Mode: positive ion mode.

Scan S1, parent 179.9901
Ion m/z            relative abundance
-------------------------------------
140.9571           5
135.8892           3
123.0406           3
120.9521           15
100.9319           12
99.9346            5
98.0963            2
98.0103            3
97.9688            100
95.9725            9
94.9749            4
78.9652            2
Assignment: Likely inorganic or metal-containing ion. tR 6.6 min.

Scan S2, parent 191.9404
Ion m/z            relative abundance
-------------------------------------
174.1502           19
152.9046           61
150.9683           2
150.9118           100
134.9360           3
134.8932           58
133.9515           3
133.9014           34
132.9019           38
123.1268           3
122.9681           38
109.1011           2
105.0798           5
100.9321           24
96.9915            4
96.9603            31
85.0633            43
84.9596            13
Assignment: Likely inorganic or metal-containing ion. tR 6.6 min.

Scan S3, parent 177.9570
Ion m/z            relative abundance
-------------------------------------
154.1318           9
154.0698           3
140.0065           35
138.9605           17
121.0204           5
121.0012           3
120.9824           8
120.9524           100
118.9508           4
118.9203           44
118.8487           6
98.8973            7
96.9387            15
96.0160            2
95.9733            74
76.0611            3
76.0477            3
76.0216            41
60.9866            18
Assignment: Likely inorganic or metal-containing ion. tR 6.7 min.

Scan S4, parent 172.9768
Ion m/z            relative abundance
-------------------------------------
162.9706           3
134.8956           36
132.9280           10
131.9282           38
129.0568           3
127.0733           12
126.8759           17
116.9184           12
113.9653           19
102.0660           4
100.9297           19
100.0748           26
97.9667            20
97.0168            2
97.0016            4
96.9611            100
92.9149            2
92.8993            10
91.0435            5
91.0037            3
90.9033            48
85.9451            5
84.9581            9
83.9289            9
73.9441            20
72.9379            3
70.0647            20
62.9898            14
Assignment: Likely inorganic or metal-containing ion. tR 6.7 min.

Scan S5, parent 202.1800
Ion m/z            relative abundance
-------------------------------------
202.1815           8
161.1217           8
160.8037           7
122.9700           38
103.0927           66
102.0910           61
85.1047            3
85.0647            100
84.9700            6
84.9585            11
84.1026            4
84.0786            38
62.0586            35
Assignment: Likely 4-Hydroxy-1-(2-hydroxyethyl)-2,2,6,6-tetramethylpiperidine, CC1(C)CC(O)CC(C)(C)N1CCO (C11H23NO2, [M+H]+). tR 6.7 min.

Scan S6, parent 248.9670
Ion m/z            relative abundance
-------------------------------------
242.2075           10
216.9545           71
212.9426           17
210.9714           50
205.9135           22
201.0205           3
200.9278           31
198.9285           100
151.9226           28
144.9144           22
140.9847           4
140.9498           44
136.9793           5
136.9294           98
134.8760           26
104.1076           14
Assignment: Likely inorganic or metal-containing ion. tR 6.7 min.

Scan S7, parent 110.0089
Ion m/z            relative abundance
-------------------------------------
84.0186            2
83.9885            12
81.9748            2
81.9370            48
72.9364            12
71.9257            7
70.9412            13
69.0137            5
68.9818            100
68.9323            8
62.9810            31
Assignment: Likely inorganic or metal-containing ion. tR 6.7 min.

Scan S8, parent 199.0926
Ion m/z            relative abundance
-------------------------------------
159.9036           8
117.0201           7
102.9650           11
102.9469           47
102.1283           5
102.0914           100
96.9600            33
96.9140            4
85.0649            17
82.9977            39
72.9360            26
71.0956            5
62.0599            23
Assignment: Small ions: 85.0649 C5H9O+, 62.0599 C2H8NO+. tR 6.8 min.

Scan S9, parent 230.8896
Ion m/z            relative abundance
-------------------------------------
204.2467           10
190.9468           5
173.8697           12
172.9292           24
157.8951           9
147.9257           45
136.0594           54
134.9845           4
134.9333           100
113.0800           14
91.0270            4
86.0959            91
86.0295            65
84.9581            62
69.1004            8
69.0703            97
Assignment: Unknown. tR 6.8 min.

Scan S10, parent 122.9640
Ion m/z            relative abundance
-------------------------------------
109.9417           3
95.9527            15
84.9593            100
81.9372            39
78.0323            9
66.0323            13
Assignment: Likely inorganic or metal-containing ion. tR 6.9 min.

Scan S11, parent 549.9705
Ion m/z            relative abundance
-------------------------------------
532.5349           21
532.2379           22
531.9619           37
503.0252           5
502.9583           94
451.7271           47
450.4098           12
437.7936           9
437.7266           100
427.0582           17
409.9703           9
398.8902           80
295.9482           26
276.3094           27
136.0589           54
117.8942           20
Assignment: Likely inorganic or metal-containing ion. tR 6.9 min.

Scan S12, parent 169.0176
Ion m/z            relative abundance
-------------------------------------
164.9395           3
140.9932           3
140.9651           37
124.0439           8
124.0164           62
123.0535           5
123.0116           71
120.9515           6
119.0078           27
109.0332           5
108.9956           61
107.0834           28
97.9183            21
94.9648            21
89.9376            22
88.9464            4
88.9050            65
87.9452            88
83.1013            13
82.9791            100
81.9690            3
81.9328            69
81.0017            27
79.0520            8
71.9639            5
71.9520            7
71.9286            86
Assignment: Neutral losses: CH2O2 to 123.0116, C2H4O2 to 108.9956. tR 7.0 min.

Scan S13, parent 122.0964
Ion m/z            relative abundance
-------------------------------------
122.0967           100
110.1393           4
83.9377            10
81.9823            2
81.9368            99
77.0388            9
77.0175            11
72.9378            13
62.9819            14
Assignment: Ion formula probably C8H12N+. Some main peaks are unassigned, so the spectrum may be mixed. tR 7.0 min.

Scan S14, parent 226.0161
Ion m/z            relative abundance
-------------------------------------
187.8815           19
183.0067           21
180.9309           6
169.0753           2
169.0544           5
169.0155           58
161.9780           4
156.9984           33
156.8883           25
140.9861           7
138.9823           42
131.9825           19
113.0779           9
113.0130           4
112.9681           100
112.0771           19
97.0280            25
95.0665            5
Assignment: Likely inorganic or metal-containing ion. This scan alone may not settle the call. tR 7.0 min.

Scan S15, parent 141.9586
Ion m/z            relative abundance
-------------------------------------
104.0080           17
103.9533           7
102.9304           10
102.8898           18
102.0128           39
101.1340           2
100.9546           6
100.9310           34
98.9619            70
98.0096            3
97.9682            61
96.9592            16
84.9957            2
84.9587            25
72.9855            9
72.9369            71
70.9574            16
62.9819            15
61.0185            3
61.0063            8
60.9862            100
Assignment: Likely inorganic or metal-containing ion. tR 7.0 min.

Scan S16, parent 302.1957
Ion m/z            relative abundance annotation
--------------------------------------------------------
302.1946           17                 C15H28NO5+ precursor
266.9527           3
233.8734           6
230.8924           13
206.0640           8
186.8993           6
154.0863           8                  C8H12NO2+
143.8897           9
137.9237           5
132.1016           15                 C6H14NO2+
128.1406           2
128.1059           21                 C7H14NO+
124.1206           3
123.1159           50                 C9H15+
103.1396           2
103.0943           46
102.0913           100                C5H12NO+
101.0281           12
97.0928            2
97.0263            5
95.0853            11                 C7H11+
94.0637            16
86.0962            10                 C5H12N+
85.0634            10
69.0337            6                  C4H5O+
62.0588            23
Assignment: C15H28NO5+; most likely C15H27NO5 as [M+H]+. No structure assigned. tR 7.1 min.
Ranked candidates for C15H27NO5 [M+H]+: CC1(C)CC(OC(=O)CCC(=O)O)CC(C)(C)N1CCO, p=0.29; CCON1C(C)(C)CC(OC(=O)CCC(=O)O)CC1(C)C, p=0.06; something else, p=0.65

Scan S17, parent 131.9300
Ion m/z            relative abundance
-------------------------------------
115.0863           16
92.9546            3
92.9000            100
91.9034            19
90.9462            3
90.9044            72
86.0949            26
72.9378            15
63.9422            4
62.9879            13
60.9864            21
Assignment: Likely inorganic or metal-containing ion. This scan alone may not settle the call. tR 7.1 min.

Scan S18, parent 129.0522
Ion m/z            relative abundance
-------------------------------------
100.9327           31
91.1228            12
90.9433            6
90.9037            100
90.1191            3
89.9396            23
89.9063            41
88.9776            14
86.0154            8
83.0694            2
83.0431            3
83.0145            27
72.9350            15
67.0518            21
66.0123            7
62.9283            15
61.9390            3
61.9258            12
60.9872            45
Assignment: Likely inorganic or metal-containing ion. This scan alone may not settle the call. tR 7.1 min.

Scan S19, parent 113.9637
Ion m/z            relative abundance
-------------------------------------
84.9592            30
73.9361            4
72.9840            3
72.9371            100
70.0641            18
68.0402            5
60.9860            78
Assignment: Likely inorganic or metal-containing ion. tR 7.1 min.

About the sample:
Organism or sample type: Homo sapiens
Instrument: 6540 Q-TOF LC/MS
Treatment: IL-12/IL-18 cytokines
Material: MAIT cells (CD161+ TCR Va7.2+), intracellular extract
Time: 16 h
Title: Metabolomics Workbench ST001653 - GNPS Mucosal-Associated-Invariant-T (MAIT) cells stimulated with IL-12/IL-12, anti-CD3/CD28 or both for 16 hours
